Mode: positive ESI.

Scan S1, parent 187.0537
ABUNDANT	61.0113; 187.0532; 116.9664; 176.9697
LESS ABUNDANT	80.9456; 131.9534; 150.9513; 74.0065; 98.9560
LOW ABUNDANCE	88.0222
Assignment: No formula scored well. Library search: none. Eluted at 0.6 min.

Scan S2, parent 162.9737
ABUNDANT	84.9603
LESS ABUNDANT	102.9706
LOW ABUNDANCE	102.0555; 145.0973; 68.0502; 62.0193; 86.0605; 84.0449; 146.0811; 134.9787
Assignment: Likely inorganic or metal-containing ion. (p = 0.80). Eluted at 0.7 min.

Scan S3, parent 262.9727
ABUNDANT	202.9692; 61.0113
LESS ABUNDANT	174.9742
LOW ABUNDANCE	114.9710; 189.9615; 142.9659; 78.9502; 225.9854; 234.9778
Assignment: Likely inorganic or metal-containing ion. (p = 0.80). Eluted at 0.8 min.

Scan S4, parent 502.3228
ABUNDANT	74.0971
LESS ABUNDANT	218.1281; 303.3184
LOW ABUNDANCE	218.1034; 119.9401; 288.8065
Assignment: Best ion formula, uncertain: C22H48NO11+. Another ion of the same compound would help confirm this. (p = 0.66). Eluted at 3.2 min.
Peak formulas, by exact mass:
  74.0971 = C4H12N+
  218.1034 = C9H16NO5+

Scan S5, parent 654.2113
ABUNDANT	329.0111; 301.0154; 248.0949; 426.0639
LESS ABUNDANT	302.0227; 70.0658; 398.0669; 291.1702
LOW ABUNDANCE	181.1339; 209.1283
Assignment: Candidate ion formulas, none certain: C32H36N3O10S+ (score 0.09, explains 82%). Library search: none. Eluted at 6.0 min.

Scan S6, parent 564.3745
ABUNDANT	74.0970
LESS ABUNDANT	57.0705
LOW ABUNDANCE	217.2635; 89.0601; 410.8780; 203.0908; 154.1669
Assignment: Small ions: 74.0970 C4H12N+. Candidate ion formulas, none certain: C28H54NO10+ (score 0.45, explains 51%). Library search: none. Eluted at 7.5 min.

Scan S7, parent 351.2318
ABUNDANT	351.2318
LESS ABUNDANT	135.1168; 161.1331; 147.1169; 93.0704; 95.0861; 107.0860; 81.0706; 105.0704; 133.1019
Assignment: [M+H-2H2O]+ of C24H34O4; best candidate, uncertain: Bufalin, CC12CCC(O)CC1CCC1C2CCC2(C)C(c3ccc(=O)oc3)CCC12O. (p = 0.51). Eluted at 8.0 min.
Structure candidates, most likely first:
  Bufalin, CC12CCC(O)CC1CCC1C2CCC2(C)C(c3ccc(=O)oc3)CCC12O as [M+H-2H2O]+ (0.51)
  CC12CCC3C(CCC4CC(O)CCC43C)C1CC=C2c1ccc(=O)oc1 as [M+H-H2O]+ (0.21)
  CC12CCC(O)CC1CCC1C2CCC2(C)C3CCC12OC=C3C=CC(=O)O as [M+H-2H2O]+ (0.07)
  CC12CCC(O)CC1CCC1C2CCC2(C)C1CC(O)C2c1ccc(=O)oc1 as [M+H-2H2O]+ (0.05)
  other (0.16)
Peak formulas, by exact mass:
  81.0706 = C6H9+
  93.0704 = C7H9+
  95.0861 = C7H11+
  105.0704 = C8H9+
  107.0860 = C8H11+
  133.1019 = C10H13+
  135.1168 = C10H15+
  147.1169 = C11H15+
  161.1331 = C12H17+ loss of C12H14O2
  351.2318 = C24H31O2+ (precursor)

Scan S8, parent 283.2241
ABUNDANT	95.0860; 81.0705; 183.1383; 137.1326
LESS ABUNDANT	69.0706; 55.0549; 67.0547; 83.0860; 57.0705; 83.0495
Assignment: Small ions: 83.0860 C6H11+, 83.0495 C5H7O+, 81.0705 C6H9+, 67.0547 C5H7+. No formula scored well. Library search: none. Eluted at 10.3 min.

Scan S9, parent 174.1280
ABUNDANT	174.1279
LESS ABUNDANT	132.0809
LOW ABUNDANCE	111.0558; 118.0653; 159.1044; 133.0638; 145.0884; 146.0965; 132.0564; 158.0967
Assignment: [M+H]+ of C12H15N, probably 2,2,4-Trimethyl-1,2-dihydroquinoline, CC1=CC(C)(C)Nc2ccccc21. (p = 0.84). Eluted at 11.2 min.
Structure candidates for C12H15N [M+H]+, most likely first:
  2,2,4-Trimethyl-1,2-dihydroquinoline, CC1=CC(C)(C)Nc2ccccc21 (0.84)
  other (0.16)
Peak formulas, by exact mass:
  118.0653 = C8H8N+ loss of C4H8
  132.0809 = C9H10N+ loss of C3H6
  145.0884 = C10H11N+•
  146.0965 = C10H12N+ loss of C2H4
  158.0967 = C11H12N+ loss of CH4
  159.1044 = C11H13N+•
  174.1279 = C12H16N+ (precursor)

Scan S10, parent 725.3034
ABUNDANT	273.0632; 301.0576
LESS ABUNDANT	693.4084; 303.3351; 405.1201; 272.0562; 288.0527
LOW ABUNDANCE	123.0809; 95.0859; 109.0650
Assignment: Small ions: 123.0809 C8H11O+, 109.0650 C7H9O+, 95.0859 C7H11+. No formula scored well. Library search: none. Eluted at 11.6 min.

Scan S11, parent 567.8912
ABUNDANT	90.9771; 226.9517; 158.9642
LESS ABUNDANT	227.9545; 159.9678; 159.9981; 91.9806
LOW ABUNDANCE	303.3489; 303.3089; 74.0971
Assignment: Likely inorganic or metal-containing ion. (p = 0.80). Eluted at 13.9 min.

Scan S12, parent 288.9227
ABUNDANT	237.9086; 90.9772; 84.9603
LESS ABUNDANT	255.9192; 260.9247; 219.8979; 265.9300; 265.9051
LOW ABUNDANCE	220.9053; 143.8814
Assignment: Likely inorganic or metal-containing ion. (p = 0.80). Eluted at 14.0 min.

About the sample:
Mass spectrometer: Q Exactive HF
Preparation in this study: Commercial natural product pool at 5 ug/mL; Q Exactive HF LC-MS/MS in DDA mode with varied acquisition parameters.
Dose: 5 ug/mL
Method: DDA, monoisotopic selection on
Material: commercial natural products pool
Data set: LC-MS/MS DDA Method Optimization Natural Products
